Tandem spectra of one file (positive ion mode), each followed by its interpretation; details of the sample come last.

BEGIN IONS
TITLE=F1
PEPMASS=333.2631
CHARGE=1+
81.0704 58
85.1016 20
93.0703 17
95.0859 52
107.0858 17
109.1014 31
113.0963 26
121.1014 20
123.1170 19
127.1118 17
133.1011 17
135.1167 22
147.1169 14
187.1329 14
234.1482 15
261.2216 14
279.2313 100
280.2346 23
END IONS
Ion C18H37O5+, likely [M+H]+ of C18H36O5; structure open. Likely class: Fatty Acyls. Confidence 0.99. Elutes at 2.8 min.
Possible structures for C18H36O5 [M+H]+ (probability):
- 9,11,12-trihydroxyoctadecanoic acid, CCCCCCC(O)C(O)CC(O)CCCCCCCC(=O)O 9%
- 10,11,12-trihydroxyoctadecanoic acid, CCCCCCC(O)C(O)C(O)CCCCCCCCC(=O)O 6%
- 9,10,12-trihydroxyoctadecanoic acid, CCCCCCC(O)CC(O)C(O)CCCCCCCC(=O)O 5%
- something else 80%
Peak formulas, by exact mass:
- 81.0704 = C6H9+
- 85.1016 = C6H13+
- 93.0703 = C7H9+
- 95.0859 = C7H11+
- 107.0858 = C8H11+
- 109.1014 = C8H13+
- 113.0963 = C7H13O+
- 121.1014 = C9H13+
- 123.1170 = C9H15+
- 127.1118 = C8H15O+
- 133.1011 = C10H13+
- 135.1167 = C10H15+
- 147.1169 = C11H15+
- 187.1329 = C10H19O3+
- 261.2216 = C18H29O+ loss of H8O4
- 279.2313 = C18H31O2+ loss of 3 H2O

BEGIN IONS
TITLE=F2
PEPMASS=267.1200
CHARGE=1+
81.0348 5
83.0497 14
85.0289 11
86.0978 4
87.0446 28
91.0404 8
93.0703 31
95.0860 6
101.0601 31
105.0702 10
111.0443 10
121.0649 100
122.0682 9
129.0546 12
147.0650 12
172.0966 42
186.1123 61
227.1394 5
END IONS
Best ion formula, uncertain: C12H20NaO5+. This spectrum alone may not be enough to confirm it. Confidence 0.63. Elutes at 2.8 min.
Peak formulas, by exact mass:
- 83.0497 = C5H7O+
- 85.0289 = C4H5O2+
- 87.0446 = C4H7O2+
- 93.0703 = C7H9+
- 95.0860 = C7H11+
- 101.0601 = C5H9O2+
- 105.0702 = C8H9+
- 111.0443 = C6H7O2+
- 121.0649 = C8H9O+
- 129.0546 = C6H9O3+
- 147.0650 = C6H11O4+

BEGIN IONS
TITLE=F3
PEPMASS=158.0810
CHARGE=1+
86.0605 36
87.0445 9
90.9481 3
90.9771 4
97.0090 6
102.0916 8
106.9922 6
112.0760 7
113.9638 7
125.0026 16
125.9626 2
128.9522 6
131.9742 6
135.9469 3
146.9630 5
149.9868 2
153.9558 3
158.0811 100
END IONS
Best ion formula, uncertain: C7H12NO3+. May be an in-source fragment. Confidence 0.85. Elutes at 2.8 min.
Peak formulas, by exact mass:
- 86.0605 = C4H8NO+ loss of C3H4O2
- 87.0445 = C4H7O2+ loss of C3H5NO
- 102.0916 = C5H12NO+ loss of C2O2
- 112.0760 = C6H10NO+ loss of CH2O2
- 158.0811 = C7H12NO3+ precursor

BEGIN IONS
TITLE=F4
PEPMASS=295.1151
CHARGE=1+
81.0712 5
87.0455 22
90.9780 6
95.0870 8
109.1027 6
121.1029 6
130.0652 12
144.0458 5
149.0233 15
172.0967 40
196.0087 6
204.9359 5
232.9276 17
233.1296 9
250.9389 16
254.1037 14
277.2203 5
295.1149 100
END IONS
Fragments with one fitting formula: 172.0967 C8H14NO3+, 130.0652 C9H8N+. Elutes at 2.9 min.

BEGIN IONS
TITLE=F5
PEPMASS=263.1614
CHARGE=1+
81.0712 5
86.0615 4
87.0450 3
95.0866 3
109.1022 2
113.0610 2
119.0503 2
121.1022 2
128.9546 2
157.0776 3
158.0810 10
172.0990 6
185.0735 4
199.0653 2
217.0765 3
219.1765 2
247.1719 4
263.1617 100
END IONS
Best ion formula, uncertain: C14H24NaO3+. This spectrum alone may not be enough to confirm it. Elutes at 2.9 min.

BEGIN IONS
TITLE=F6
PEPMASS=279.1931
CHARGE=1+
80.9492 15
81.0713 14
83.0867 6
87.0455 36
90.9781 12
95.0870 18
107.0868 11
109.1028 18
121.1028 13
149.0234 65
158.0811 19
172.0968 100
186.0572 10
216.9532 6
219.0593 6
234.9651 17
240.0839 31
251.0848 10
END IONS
Unknown. Elutes at 2.9 min.

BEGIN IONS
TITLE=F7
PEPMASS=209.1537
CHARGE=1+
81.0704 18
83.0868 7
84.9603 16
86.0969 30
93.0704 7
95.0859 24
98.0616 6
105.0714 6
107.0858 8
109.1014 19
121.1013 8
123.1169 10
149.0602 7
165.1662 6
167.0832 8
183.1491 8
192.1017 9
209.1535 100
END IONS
Fragments with one fitting formula: 123.1169 C9H15+, 121.1013 C9H13+, 109.1014 C8H13+, 107.0858 C8H11+, 95.0859 C7H11+, 93.0704 C7H9+, 86.0969 C5H12N+, 81.0704 C6H9+. Elutes at 2.9 min.

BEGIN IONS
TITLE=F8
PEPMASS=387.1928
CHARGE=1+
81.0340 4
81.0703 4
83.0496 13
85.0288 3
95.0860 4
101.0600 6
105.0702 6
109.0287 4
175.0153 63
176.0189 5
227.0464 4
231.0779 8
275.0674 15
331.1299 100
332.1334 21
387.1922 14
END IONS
Neutral losses: C4H8 to 331.1299. Fragments with one fitting formula: 105.0702 C8H9+, 101.0600 C5H9O2+, 83.0496 C5H7O+. Formula candidates: C19H32O6P+ (86% of fragment height). Elutes at 3.0 min.

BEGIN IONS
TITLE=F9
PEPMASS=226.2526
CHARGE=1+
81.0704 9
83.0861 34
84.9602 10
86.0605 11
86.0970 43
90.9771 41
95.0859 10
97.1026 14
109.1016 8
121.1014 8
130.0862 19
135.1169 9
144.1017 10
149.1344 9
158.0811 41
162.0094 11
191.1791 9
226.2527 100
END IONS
Fragments with one fitting formula: 86.0970 C5H12N+, 83.0861 C6H11+. Elutes at 3.0 min.

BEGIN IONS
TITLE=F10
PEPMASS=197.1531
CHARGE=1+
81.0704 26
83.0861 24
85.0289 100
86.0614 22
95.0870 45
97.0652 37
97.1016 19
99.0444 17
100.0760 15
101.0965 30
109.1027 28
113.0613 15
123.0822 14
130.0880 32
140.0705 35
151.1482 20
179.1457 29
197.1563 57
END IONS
Neutral losses: CH2O2 to 151.1482. Fragments with one fitting formula: 151.1482 C11H19+, 101.0965 C6H13O+, 99.0444 C5H7O2+, 97.1016 C7H13+, 97.0652 C6H9O+, 85.0289 C4H5O2+, 83.0861 C6H11+, 81.0704 C6H9+. Elutes at 3.1 min.

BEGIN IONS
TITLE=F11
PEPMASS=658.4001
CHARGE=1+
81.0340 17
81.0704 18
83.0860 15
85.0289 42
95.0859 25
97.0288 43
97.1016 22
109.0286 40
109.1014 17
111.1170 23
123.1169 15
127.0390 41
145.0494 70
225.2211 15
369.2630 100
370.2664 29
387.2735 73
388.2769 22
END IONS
Ion C30H60NO14+, likely [M+NH4]+ of C30H56O14; structure open. Confidence 0.95. Elutes at 3.1 min.
Peak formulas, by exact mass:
- 81.0340 = C5H5O+
- 81.0704 = C6H9+
- 83.0860 = C6H11+
- 85.0289 = C4H5O2+
- 95.0859 = C7H11+
- 97.0288 = C5H5O2+
- 97.1016 = C7H13+
- 109.0286 = C6H5O2+
- 109.1014 = C8H13+
- 111.1170 = C8H15+
- 123.1169 = C9H15+
- 127.0390 = C6H7O3+
- 145.0494 = C6H9O4+
- 225.2211 = C15H29O+
- 387.2735 = C21H39O6+

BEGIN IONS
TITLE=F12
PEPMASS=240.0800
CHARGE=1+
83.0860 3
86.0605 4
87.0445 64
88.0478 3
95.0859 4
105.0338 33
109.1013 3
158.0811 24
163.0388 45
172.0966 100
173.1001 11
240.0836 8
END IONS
Fragments with one fitting formula: 87.0445 C4H7O2+. Elutes at 3.1 min.

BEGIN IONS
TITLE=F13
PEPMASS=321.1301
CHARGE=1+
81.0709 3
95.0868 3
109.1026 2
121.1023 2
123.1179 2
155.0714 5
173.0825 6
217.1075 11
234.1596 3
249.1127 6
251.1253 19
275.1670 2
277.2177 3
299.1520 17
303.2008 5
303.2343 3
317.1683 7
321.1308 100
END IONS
Best ion formula, uncertain: C15H22NaO6+. Elutes at 3.1 min.

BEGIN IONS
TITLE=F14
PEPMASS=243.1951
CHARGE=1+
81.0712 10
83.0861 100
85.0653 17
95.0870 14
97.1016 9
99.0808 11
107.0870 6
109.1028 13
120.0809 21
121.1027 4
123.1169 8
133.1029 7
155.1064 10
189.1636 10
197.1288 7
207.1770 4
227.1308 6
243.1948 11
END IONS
Neutral losses: 3 H2O to 189.1636. Formula candidates: C14H27O3+ (46% of fragment height). Top candidate: [M+H]+ of C14H26O3. If C14H27O3+: fragment formulas: 189.1636 C14H21+, 155.1064 C9H15O2+, 123.1169 C9H15+, 99.0808 C6H11O+, 97.1016 C7H13+, 85.0653 C5H9O+, 83.0861 C6H11+. Elutes at 3.1 min.

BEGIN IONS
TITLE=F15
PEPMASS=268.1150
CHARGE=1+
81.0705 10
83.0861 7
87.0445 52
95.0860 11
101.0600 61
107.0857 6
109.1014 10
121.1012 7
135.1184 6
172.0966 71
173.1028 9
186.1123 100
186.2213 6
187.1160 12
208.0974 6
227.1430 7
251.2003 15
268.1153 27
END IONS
Fragments with one fitting formula: 172.0966 C8H14NO3+, 109.1014 C8H13+, 107.0857 C8H11+, 101.0600 C5H9O2+, 95.0860 C7H11+, 87.0445 C4H7O2+, 83.0861 C6H11+. Formula candidates: C11H17F3NO3+ (69% of fragment height). Elutes at 3.1 min.

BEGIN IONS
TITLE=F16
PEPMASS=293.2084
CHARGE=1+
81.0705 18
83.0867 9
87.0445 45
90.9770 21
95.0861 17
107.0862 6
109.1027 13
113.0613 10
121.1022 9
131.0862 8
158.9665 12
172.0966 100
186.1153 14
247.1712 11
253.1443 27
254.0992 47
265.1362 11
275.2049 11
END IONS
Fragments with one fitting formula: 95.0861 C7H11+, 87.0445 C4H7O2+. Elutes at 3.1 min.

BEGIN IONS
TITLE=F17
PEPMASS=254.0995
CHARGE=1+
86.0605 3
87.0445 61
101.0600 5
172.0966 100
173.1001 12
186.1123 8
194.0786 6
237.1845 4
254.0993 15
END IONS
Tentatively 2-[acetyl(2-acetyloxyethyl)amino]ethyl acetate, CC(=O)OCCN(CCOC(C)=O)C(C)=O (C10H17NO5, [M+Na]+). Likely class: Carboxylic acids and derivatives. Confidence 0.64. Elutes at 3.1 min.
Possible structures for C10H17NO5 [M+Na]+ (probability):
- 2-[acetyl(2-acetyloxyethyl)amino]ethyl acetate, CC(=O)OCCN(CCOC(C)=O)C(C)=O 64%
- something else 36%
Peak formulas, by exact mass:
- 87.0445 = C4H7O2+
- 101.0600 = C5H9O2+
- 172.0966 = C8H14NO3+ loss of C2H3NaO2
- 186.1123 = C9H16NO3+ loss of CHNaO2
- 194.0786 = C8H13NNaO3+ loss of C2H4O2
- 254.0993 = C10H17NNaO5+ precursor

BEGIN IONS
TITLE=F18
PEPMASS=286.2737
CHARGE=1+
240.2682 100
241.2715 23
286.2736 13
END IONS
Ion C17H36NO2+, likely [M+H]+ of C17H35NO2; structure open. Likely class: Carboxylic acids and derivatives. Confidence 0.74. Elutes at 3.2 min.
Possible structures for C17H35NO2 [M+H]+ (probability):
- 2-(pentylamino)dodecanoic acid, CCCCCCCCCCC(NCCCCC)C(=O)O 27%
- 2-(propylamino)tetradecanoic acid, CCCCCCCCCCCCC(NCCC)C(=O)O 10%
- 2-aminoheptadecanoic acid, CCCCCCCCCCCCCCCC(N)C(=O)O 9%
- 2-(ethylamino)pentadecanoic acid, CCCCCCCCCCCCCC(NCC)C(=O)O 8%
- 2-(dodecylamino)pentanoic acid, CCCCCCCCCCCCNC(CCC)C(=O)O 7%
- something else 39%
Peak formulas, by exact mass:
- 240.2682 = C16H34N+ loss of CH2O2
- 286.2736 = C17H36NO2+ precursor

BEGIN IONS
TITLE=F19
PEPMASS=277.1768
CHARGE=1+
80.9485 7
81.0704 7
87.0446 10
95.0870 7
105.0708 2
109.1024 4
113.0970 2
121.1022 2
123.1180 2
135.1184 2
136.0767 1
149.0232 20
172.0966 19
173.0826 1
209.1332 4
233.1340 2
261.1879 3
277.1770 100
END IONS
Fragments with one fitting formula: 172.0966 C8H14NO3+, 87.0446 C4H7O2+, 81.0704 C6H9+. Elutes at 3.2 min.

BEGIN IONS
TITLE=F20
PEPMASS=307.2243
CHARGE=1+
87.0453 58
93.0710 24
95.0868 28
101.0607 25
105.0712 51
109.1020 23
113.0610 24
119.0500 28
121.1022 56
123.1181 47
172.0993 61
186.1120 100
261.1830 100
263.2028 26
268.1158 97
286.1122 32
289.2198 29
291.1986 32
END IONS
Neutral losses: C2H6O to 261.1830. Elutes at 3.2 min.

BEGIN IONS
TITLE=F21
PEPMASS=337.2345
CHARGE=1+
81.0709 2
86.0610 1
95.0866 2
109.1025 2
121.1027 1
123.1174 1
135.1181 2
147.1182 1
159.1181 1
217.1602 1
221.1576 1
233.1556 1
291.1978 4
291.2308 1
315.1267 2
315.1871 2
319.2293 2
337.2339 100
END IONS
Best ion formula, uncertain: C18H34NaO4+. This spectrum alone may not be enough to confirm it. Elutes at 3.2 min.

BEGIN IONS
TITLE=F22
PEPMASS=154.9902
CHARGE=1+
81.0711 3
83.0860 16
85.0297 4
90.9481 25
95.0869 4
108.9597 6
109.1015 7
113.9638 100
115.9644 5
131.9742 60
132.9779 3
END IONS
Likely inorganic or metal-containing ion. Confidence 0.80. Elutes at 3.2 min.

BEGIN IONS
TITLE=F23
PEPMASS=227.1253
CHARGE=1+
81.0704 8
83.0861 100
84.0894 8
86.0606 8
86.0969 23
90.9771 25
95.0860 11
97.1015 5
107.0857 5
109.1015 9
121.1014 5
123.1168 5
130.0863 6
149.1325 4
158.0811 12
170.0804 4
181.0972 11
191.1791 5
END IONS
Fragments with one fitting formula: 158.0811 C7H12NO3+, 97.1015 C7H13+, 86.0969 C5H12N+, 83.0861 C6H11+. Elutes at 3.2 min.

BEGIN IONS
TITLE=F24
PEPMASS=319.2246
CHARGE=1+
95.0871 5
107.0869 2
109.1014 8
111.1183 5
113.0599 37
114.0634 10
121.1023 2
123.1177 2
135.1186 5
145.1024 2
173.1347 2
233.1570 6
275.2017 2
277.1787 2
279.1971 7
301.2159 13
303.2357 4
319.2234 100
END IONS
Fragments with one fitting formula: 113.0599 C6H9O2+, 109.1014 C8H13+. Elutes at 3.2 min.

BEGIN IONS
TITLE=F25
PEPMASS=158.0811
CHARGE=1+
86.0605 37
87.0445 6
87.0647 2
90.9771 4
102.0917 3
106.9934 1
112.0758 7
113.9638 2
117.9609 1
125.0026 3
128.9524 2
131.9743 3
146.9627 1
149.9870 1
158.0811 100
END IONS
Composition C7H12NO3+; not identified further. A better scan would help confirm this. Confidence 0.98. Elutes at 3.3 min.
Peak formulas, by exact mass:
- 86.0605 = C4H8NO+ loss of C3H4O2
- 87.0445 = C4H7O2+ loss of C3H5NO
- 102.0917 = C5H12NO+ loss of C2O2
- 112.0758 = C6H10NO+ loss of CH2O2
- 158.0811 = C7H12NO3+ precursor

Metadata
Organism: Rothia sp.
Mass spectrometer: Q-Exactive
Preparation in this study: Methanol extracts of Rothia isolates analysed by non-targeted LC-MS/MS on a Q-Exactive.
Run details: extract: methanol; strain: isolate 32
Dataset: Rothia Isolates
